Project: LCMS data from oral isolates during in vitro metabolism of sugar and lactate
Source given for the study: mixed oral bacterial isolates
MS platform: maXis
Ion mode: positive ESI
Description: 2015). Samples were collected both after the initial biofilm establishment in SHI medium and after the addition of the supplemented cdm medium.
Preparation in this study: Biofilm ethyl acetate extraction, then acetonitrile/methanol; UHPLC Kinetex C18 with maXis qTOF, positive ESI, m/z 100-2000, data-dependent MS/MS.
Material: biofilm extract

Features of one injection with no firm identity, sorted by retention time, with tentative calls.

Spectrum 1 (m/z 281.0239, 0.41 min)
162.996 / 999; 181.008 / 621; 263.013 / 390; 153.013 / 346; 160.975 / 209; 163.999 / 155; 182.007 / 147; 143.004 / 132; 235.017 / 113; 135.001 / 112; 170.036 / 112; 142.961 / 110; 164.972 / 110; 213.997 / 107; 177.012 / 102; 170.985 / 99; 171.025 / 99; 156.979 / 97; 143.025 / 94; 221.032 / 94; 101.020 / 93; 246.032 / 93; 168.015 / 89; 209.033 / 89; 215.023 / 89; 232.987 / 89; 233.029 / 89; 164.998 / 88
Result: Mass differences fit H2O to 263.013, CH2O2 to 235.017.

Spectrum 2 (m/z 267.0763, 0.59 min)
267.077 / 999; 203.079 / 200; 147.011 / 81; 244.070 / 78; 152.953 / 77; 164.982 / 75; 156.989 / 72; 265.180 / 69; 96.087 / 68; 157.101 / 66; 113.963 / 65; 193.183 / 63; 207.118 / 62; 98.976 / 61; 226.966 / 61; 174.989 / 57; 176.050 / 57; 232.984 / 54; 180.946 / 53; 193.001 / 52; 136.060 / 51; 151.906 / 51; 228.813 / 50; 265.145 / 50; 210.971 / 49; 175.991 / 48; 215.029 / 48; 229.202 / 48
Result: Ion formula probably C10H16N2NaO3S+. A better scan would help confirm this.

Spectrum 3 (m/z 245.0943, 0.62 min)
181.097 / 999 C9H13N2O2+ (loss of CH4OS); 156.981 / 273; 125.071 / 237 C6H9N2O+; 245.094 / 192 precursor; 182.103 / 127; 153.098 / 123; 193.004 / 112; 202.983 / 80; 128.986 / 78; 194.944 / 77; 227.080 / 76; 138.969 / 73; 162.936 / 72; 180.126 / 71; 201.184 / 68; 243.048 / 68; 175.989 / 65; 224.168 / 65; 175.047 / 63; 151.940 / 62; 110.976 / 60; 168.064 / 57 C8H10NO3+ (loss of C2H7NS); 227.122 / 57; 228.100 / 57; 155.960 / 56; 176.991 / 56; 217.135 / 56; 218.978 / 56
Result: Likely formula C10H16N2O3S ([M+H]+, ion C10H17N2O3S+). A better scan would help confirm this. Confidence 0.76.
Possible structures for C10H16N2O3S [M+H]+ (probability): 15% Cyclo(L-Pro-OMet), C[S+]([O-])CCC1NC(=O)C2CCCN2C1=O; 85% not listed

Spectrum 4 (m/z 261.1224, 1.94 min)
261.123 / 999 precursor; 136.076 / 547 C8H10NO+; 107.049 / 245 C7H7O+; 154.074 / 187; 155.081 / 175 C7H11N2O2+; 113.071 / 105 C5H9N2O+; 147.045 / 105 C9H7O2+; 119.049 / 103 C8H7O+; 219.109 / 97; 233.129 / 85 C13H17N2O2+ (loss of CO); 98.059 / 80 C5H8NO+; 153.064 / 51 C7H9N2O2+; 137.075 / 51; 188.107 / 46 C12H14NO+ (loss of C2H3NO2); 237.124 / 43; 126.076 / 38; 160.088 / 36; 101.952 / 34; 91.057 / 32; 136.944 / 31; 128.057 / 30; 197.131 / 30; 109.063 / 30 C7H9O+; 120.049 / 30; 195.047 / 29; 156.083 / 28; 99.054 / 27 C4H7N2O+; 198.918 / 27
Result: Likely cyclo(tyrosyl-prolyl), O=C1NC(Cc2ccc(O)cc2)C(=O)N2CCCC12 or a close isomer (C14H16N2O3, [M+H]+). Confidence 0.81.
Possible structures for C14H16N2O3 [M+H]+ (probability): 81% cyclo(tyrosyl-prolyl), O=C1NC(Cc2ccc(O)cc2)C(=O)N2CCCC12; 19% not listed

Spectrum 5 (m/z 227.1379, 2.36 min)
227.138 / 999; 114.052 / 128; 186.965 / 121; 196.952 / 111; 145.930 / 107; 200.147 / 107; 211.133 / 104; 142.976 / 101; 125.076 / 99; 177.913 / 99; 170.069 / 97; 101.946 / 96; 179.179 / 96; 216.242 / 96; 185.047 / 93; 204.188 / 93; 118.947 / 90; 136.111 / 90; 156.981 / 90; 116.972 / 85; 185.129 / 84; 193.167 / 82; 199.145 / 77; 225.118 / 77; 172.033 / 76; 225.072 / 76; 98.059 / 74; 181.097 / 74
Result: Ion formula probably C11H19N2O3+. A better scan would help confirm this.

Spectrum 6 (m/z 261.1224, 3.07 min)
261.122 / 999 precursor; 120.080 / 510 C8H10N+; 170.068 / 313; 114.055 / 189 C5H8NO2+; 233.130 / 89 C13H17N2O2+ (loss of CO); 103.053 / 88 C8H7+; 131.044 / 67 C4H7N2O3+; 248.144 / 64; 171.073 / 57; 169.068 / 54; 121.076 / 52 C7H9N2+; 113.035 / 50 C4H5N2O2+; 158.040 / 50; 152.909 / 49; 177.049 / 49; 237.943 / 48; 123.030 / 47; 136.073 / 47; 224.985 / 47; 186.920 / 46; 159.040 / 45; 128.986 / 45; 119.049 / 44 C8H7O+; 179.966 / 44; 235.142 / 43; 252.945 / 43; 107.066 / 42; 144.087 / 42
Result: Likely formula C14H16N2O3 ([M+H]+, ion C14H17N2O3+). Confidence 0.79.
Possible structures for C14H16N2O3 [M+H]+ (probability): 20% cyclo(Phe-4-Hyp), O=C1C(Cc2ccccc2)N=C(O)C2CC(O)CN12; 80% not listed

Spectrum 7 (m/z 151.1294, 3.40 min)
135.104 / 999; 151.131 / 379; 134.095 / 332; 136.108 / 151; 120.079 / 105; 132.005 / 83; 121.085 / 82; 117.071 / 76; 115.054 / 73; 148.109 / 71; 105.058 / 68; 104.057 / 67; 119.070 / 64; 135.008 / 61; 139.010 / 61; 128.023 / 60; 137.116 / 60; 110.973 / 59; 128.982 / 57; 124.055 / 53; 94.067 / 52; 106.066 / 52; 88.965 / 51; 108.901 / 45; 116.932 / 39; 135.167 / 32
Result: Not annotated.

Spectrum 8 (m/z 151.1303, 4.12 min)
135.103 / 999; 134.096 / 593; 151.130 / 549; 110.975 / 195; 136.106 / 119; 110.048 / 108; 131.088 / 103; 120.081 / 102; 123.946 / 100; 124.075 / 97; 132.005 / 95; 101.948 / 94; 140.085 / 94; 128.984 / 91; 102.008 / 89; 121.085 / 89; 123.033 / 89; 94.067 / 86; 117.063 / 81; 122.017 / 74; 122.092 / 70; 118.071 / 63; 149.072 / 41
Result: Fragments with one fitting formula: 121.085 C5H13O3+.

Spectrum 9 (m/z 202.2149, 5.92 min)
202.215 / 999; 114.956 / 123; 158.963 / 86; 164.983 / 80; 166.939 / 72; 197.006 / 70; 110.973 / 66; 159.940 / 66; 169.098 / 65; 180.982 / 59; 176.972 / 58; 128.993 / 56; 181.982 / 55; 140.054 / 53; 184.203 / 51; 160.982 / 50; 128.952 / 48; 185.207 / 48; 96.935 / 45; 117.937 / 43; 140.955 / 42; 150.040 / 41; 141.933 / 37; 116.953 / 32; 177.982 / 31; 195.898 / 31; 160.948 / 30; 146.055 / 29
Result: Ion formula probably C12H28NO+. A better scan would help confirm this.

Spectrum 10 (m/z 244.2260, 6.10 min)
226.216 / 999 C14H28NO+ (loss of H2O); 244.225 / 602 precursor; 100.075 / 209 C5H10NO+; 227.220 / 193; 226.177 / 148; 178.993 / 68; 208.171 / 60; 207.090 / 56; 220.991 / 55; 242.140 / 55; 180.124 / 54; 118.087 / 53 C5H12NO2+; 189.126 / 53; 214.997 / 53; 131.083 / 51; 152.058 / 51; 196.060 / 51; 209.151 / 47; 229.995 / 46; 171.120 / 45; 181.156 / 45; 163.150 / 44; 228.221 / 44; 180.172 / 42; 121.089 / 38; 228.919 / 36; 138.968 / 35; 97.971 / 34
Result: Ion formula probably C14H30NO2+. Confidence 0.57.

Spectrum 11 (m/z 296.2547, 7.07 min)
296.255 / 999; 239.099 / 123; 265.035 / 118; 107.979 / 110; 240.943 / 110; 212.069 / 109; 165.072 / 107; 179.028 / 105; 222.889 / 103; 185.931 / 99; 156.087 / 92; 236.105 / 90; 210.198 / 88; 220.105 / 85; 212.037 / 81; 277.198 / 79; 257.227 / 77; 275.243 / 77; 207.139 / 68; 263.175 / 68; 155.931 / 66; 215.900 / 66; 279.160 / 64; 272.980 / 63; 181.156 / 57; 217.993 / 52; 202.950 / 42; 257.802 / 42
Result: Ion formula probably C16H35NNaO2+. This ion alone may not settle the call.

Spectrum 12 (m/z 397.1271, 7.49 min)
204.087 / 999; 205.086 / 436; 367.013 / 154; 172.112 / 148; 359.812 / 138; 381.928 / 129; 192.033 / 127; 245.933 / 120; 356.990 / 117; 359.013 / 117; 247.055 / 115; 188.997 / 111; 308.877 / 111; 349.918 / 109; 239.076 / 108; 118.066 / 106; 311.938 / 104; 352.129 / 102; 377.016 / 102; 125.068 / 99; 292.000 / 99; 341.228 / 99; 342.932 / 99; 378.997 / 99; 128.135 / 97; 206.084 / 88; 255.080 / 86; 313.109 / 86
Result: Ranked ion formulas (unconfirmed): C17H21N2O9+ 0.09.

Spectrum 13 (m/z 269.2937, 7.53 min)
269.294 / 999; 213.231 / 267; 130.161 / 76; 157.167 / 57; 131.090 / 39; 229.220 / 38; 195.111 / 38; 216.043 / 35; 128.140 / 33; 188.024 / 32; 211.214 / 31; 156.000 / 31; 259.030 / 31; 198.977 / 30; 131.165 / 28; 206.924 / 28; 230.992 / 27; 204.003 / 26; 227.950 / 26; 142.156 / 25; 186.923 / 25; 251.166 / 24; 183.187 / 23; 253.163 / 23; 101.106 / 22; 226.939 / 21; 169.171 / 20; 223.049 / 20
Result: Mass differences fit C4H8 to 213.231. Fragments with one fitting formula: 169.171 C10H21N2+, 101.106 C5H13N2+.

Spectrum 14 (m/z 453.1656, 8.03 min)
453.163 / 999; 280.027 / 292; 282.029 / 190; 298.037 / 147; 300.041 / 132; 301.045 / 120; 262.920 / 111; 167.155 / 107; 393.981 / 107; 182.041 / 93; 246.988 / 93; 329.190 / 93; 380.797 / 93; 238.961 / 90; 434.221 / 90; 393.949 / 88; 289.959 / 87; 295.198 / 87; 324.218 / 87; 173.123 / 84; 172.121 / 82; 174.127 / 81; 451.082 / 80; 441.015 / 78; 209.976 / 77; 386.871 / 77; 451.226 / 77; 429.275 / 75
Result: Fragments with one fitting formula: 167.155 C10H19N2+.

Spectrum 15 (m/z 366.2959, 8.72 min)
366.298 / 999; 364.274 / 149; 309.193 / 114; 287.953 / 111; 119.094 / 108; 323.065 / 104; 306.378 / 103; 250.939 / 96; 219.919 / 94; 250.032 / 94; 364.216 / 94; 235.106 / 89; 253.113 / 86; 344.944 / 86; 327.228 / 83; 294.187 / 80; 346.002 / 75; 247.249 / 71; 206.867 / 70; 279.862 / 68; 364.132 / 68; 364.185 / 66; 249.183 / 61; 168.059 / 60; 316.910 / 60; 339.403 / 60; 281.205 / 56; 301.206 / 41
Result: Ion formula probably C20H41NNaO3+. This ion alone may not settle the call.

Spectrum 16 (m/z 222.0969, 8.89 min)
172.115 / 999 C9H18NS+ (loss of H2OS); 116.053 / 464 C5H10NS+; 222.097 / 387 precursor; 204.088 / 216 C9H18NS2+ (loss of H2O); 173.118 / 190; 205.087 / 123; 118.926 / 114; 163.939 / 109; 178.996 / 107; 180.977 / 106; 180.947 / 104; 192.062 / 102; 166.035 / 100 C5H12NOS2+ (loss of C4H8); 199.998 / 100; 157.021 / 97; 165.162 / 95; 219.034 / 93; 165.090 / 88; 165.052 / 86; 118.047 / 79; 134.944 / 77; 129.144 / 72; 148.022 / 62; 162.931 / 58; 155.981 / 56; 200.854 / 55
Result: Ion formula probably C9H20NOS2+. A better scan would help confirm this. Confidence 0.69.
Possible structures for C9H19NOS2 [M+H]+ (probability): 34% hydroxy N,N-dibutylcarbamodithioate, CCCCN(CCCC)C(=S)SO; 66% not listed

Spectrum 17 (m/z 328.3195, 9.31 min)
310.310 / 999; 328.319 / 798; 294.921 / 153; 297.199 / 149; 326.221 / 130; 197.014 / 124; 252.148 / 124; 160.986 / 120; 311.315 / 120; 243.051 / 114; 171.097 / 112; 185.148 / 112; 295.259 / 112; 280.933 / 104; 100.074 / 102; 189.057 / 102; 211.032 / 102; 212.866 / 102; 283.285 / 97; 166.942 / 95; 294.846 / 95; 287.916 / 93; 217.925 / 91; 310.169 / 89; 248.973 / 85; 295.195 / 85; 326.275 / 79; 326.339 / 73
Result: Ion formula probably C20H42NO2+.

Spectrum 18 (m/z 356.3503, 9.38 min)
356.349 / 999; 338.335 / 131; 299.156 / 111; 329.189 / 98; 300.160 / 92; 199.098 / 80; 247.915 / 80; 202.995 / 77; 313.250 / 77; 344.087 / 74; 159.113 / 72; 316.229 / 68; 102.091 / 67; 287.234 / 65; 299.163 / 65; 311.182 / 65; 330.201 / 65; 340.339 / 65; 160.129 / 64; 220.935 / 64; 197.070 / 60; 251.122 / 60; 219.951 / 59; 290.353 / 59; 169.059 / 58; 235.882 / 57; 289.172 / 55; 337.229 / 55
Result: Ion formula probably C22H46NO2+. A better scan would help confirm this.

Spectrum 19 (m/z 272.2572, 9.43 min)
272.258 / 999 precursor; 255.231 / 319 C16H31O2+ (loss of NH3); 256.229 / 121 C15H30NO2+ (loss of CH4); 254.249 / 115 C16H32NO+ (loss of H2O); 211.202 / 108; 95.084 / 85 C7H11+; 149.987 / 48; 208.105 / 46; 109.104 / 40; 233.984 / 39; 153.125 / 37; 225.078 / 36; 151.149 / 35; 219.128 / 35; 187.146 / 35; 146.960 / 33; 157.898 / 32; 192.998 / 31; 215.137 / 31; 188.914 / 30; 217.197 / 29; 253.208 / 29; 225.182 / 28; 141.166 / 27; 121.104 / 25; 257.147 / 25; 185.931 / 25; 231.973 / 25
Result: Tentatively Myristoyl Ethanolamide, CCCCCCCCCCCCCC(=O)NCCO or a related isomer (C16H33NO2, [M+H]+). Confidence 0.58.
Possible structures for C16H33NO2 [M+H]+ (probability): 24% Myristoyl Ethanolamide, CCCCCCCCCCCCCC(=O)NCCO; 76% not listed
